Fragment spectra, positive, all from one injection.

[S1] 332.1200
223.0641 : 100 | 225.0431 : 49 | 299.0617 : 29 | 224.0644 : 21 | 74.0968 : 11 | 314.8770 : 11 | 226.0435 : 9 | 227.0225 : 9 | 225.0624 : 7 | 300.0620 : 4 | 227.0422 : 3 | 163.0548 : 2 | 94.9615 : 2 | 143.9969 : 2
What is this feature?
Likely siloxane background ion. Estimated probability 0.95. Elutes at 0.6 min.

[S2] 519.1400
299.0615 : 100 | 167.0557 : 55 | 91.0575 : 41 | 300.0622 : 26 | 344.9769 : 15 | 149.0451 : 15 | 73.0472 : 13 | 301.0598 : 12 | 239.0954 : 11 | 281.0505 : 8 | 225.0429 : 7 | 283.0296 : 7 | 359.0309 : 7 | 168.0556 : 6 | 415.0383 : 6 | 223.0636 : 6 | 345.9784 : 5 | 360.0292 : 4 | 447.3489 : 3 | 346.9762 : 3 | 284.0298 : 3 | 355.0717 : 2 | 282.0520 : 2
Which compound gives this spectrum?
Likely siloxane background ion. Estimated probability 0.95. Elutes at 0.6 min.

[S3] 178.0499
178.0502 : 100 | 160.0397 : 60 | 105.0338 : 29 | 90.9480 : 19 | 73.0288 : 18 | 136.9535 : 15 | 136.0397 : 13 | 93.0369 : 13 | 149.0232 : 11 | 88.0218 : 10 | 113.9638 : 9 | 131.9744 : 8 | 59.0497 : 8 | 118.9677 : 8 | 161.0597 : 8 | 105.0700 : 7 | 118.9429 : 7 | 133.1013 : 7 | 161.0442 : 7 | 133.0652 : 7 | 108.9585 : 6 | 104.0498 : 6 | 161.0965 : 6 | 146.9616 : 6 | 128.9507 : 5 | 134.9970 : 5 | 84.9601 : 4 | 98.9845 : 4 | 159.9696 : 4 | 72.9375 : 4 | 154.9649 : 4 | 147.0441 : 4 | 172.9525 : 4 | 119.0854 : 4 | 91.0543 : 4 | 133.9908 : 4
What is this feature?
C9H8NO3+; most likely C9H7NO3 as [M+H]+. No structure assigned. Elutes at 0.6 min.

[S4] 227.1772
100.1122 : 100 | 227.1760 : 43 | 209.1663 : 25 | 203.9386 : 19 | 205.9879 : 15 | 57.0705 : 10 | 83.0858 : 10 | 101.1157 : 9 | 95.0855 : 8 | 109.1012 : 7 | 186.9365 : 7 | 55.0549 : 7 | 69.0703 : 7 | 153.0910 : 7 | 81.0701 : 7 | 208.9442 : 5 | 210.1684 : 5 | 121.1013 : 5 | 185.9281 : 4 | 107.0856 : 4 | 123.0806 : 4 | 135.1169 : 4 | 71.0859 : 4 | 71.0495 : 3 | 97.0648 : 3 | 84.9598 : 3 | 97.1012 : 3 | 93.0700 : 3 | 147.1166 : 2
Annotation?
C12H23N2O2+; most likely C12H22N2O2 as [M+H]+. No structure assigned. Estimated probability 0.77. Elutes at 0.6 min.
Annotated peaks: 227.1760 C12H23N2O2+ (precursor) | 209.1663 C12H21N2O+ loss of H2O | 153.0910 C9H13O2+ loss of C3H10N2 | 121.1013 C9H13+ | 109.1012 C8H13+ | 107.0856 C8H11+ | 100.1122 C6H14N+ | 95.0855 C7H11+ | 83.0858 C6H11+ | 81.0701 C6H9+ | 69.0703 C5H9+ | 57.0705 C4H9+ | 55.0549 C4H7+

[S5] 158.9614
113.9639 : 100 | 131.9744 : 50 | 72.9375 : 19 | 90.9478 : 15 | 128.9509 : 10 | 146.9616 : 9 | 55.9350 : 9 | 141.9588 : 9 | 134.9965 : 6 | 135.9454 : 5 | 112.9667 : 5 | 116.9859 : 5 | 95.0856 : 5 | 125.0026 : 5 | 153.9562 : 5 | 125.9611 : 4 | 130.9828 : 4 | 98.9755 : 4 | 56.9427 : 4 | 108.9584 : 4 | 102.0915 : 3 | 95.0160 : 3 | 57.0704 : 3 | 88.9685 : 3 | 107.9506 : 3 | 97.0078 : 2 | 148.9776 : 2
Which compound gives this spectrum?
Likely inorganic or metal-containing ion. Estimated probability 0.80. Elutes at 0.6 min.

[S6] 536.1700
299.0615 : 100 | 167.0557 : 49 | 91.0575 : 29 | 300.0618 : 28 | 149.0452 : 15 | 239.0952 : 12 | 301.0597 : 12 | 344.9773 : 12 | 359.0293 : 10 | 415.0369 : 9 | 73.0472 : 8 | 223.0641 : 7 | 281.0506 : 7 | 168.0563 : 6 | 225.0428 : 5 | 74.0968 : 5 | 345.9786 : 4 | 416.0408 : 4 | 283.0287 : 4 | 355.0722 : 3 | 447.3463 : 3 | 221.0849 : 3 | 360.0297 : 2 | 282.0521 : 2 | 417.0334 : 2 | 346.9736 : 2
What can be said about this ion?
Likely siloxane background ion. Estimated probability 0.95. Elutes at 0.5 min.

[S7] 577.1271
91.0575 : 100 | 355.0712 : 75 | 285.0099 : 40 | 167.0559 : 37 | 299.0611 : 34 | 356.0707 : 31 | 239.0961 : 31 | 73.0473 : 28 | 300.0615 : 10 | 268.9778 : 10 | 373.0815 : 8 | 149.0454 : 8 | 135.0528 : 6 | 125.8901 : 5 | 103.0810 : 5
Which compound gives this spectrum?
Likely siloxane background ion. Estimated probability 0.95. Elutes at 0.5 min.

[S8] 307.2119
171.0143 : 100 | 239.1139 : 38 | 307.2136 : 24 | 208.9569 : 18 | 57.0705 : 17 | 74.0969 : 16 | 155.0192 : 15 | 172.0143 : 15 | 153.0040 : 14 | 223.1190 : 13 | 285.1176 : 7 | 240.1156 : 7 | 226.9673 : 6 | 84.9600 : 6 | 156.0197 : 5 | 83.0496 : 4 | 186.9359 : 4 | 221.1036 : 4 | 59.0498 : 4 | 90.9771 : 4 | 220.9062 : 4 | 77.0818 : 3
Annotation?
By mass alone: 74.0969 C4H12N+, 57.0705 C4H9+. No confident formula. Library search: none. Elutes at 0.5 min.

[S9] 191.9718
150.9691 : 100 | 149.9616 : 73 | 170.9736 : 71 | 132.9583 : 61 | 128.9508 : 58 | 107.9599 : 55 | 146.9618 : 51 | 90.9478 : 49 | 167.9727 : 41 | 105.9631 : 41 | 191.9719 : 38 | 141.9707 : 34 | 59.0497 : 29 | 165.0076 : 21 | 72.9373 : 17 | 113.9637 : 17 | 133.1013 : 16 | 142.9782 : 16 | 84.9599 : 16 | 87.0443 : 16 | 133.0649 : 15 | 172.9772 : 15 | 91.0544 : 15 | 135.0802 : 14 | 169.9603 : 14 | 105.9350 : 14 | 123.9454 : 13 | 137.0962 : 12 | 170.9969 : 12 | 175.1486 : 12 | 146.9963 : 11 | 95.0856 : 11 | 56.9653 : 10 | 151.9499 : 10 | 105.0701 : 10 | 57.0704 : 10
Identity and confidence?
Likely inorganic or metal-containing ion. Estimated probability 0.80. Elutes at 0.6 min.

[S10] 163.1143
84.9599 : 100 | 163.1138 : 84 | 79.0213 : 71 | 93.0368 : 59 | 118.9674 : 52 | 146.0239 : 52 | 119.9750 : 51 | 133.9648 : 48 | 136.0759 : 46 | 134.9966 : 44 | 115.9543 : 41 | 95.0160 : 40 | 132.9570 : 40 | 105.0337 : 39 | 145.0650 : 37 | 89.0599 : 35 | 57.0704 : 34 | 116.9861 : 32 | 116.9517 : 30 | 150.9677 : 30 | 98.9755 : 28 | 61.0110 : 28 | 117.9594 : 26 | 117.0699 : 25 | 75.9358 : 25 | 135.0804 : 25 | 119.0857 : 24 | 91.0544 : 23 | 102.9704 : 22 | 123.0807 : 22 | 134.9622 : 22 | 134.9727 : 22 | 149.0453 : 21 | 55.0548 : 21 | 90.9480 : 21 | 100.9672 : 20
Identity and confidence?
Best ion formula, uncertain: C8H19OS+. The call may need more than this one scan. Much of the strong signal is not assigned to this ion. Elutes at 0.5 min.

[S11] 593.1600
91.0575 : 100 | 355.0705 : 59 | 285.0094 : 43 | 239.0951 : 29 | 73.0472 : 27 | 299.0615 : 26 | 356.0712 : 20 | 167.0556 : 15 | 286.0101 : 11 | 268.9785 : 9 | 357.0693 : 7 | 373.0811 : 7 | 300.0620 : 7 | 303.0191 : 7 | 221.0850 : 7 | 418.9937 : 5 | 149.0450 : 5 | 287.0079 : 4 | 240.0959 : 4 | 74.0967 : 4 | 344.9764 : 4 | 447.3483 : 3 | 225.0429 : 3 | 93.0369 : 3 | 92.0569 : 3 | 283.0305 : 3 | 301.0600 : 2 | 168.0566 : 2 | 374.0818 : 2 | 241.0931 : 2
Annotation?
Likely siloxane background ion. Estimated probability 0.95. Elutes at 0.6 min.

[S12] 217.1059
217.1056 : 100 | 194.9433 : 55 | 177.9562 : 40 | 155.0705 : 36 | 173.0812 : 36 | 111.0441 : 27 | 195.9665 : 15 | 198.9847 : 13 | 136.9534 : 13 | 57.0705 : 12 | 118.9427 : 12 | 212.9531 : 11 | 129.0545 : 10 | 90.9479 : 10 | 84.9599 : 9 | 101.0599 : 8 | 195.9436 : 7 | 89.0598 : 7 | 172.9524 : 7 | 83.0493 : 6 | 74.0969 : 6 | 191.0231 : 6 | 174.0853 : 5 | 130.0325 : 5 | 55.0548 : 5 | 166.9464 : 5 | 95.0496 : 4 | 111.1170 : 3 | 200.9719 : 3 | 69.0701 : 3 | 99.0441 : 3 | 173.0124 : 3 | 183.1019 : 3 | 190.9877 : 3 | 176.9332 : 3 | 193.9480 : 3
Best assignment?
Best ion formula, uncertain: C9H14N4NaO+. Elutes at 0.6 min.

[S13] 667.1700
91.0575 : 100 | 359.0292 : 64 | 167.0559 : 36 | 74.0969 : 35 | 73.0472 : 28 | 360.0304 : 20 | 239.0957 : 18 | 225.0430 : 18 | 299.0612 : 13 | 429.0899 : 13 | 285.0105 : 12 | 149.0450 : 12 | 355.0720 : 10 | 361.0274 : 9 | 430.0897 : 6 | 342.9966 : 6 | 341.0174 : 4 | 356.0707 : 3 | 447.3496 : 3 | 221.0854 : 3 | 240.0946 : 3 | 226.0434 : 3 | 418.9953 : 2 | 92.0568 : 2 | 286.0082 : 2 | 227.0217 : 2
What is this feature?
Likely siloxane background ion. Estimated probability 0.95. Elutes at 0.6 min.

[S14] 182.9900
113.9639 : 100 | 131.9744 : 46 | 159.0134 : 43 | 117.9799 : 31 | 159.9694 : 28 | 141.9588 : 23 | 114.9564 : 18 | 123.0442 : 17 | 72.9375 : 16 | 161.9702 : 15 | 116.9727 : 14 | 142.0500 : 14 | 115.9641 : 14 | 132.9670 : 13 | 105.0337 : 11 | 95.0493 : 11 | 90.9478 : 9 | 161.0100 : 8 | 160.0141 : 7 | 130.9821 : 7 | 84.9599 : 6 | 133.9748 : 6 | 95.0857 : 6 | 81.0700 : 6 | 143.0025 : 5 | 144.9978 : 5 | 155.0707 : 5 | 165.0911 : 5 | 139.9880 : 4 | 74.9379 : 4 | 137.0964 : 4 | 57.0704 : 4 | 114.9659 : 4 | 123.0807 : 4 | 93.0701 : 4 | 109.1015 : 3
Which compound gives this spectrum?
Likely inorganic or metal-containing ion. Estimated probability 0.80. Elutes at 0.5 min.

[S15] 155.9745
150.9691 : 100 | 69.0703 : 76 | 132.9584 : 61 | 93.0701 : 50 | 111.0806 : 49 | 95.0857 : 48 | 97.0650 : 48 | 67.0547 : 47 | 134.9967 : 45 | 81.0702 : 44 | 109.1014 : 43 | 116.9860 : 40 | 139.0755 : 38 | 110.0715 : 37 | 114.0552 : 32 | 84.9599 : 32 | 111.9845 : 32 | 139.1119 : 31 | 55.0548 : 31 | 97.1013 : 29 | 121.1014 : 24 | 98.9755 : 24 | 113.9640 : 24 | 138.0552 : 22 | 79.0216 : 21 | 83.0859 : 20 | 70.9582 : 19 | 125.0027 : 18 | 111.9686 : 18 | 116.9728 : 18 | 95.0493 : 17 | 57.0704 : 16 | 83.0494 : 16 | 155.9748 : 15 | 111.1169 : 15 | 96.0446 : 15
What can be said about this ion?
Precursor loses C2H2O to 113.9640, CO2 to 111.9845. No confident formula. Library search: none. Elutes at 0.5 min.

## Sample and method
Acquired on: Q Exactive
Preparation in this study: Thermo Vanquish UHPLC coupled to Q Exactive, data-dependent acquisition, positive ionisation mode.
Run details: method: Q Exactive, Vanquish, DDA, positive mode
Dataset: cyclic peptide 94NPD2 - positive mode
Accession: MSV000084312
